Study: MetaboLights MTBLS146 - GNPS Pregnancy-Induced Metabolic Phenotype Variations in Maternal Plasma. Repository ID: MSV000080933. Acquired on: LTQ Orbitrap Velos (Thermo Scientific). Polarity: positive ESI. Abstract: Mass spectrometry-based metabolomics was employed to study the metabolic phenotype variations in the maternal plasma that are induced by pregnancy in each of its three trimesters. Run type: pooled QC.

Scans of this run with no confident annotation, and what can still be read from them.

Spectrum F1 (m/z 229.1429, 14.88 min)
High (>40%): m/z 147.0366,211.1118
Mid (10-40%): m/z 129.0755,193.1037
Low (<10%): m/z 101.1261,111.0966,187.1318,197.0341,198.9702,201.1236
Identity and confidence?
Best ion formula, uncertain: C12H21O4+. This scan alone may not settle the call. Some main peaks are unassigned, so the spectrum may be mixed.

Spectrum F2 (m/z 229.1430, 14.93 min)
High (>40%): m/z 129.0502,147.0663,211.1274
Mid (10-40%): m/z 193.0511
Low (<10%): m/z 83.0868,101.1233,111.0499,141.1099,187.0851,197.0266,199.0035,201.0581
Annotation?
Best ion formula, uncertain: C12H21O4+. This scan alone may not settle the call. Some main peaks are unassigned, so the spectrum may be mixed.

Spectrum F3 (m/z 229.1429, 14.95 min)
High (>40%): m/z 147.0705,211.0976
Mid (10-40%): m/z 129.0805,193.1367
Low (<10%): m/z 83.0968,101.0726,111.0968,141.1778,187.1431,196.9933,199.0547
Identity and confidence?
Best ion formula, uncertain: C12H21O4+. This scan alone may not settle the call. Some main peaks are unassigned, so the spectrum may be mixed.

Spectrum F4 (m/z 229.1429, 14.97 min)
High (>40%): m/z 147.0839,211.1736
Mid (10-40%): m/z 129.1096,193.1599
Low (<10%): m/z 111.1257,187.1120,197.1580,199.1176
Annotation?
Best ion formula, uncertain: C12H21O4+. This scan alone may not settle the call. Some main peaks are unassigned, so the spectrum may be mixed.

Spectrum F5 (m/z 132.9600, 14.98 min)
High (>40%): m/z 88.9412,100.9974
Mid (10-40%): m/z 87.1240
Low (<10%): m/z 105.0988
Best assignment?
Reads as inorganic or metal-containing ion. This scan alone may not settle the call.

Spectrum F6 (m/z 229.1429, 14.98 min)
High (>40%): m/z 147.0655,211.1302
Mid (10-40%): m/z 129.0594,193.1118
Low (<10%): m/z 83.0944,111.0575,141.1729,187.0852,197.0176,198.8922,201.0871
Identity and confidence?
Best ion formula, uncertain: C12H21O4+. This scan alone may not settle the call.

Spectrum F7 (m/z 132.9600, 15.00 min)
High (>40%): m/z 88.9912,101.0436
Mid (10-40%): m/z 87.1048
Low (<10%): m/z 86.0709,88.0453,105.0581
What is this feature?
Reads as inorganic or metal-containing ion. This scan alone may not settle the call.

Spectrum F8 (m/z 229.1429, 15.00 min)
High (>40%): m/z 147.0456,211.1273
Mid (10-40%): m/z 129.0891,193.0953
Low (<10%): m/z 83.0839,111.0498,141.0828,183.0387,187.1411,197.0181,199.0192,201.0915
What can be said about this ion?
Composition C12H21O4+; not identified further. This scan alone may not settle the call. Some main peaks are unassigned, so the spectrum may be mixed.
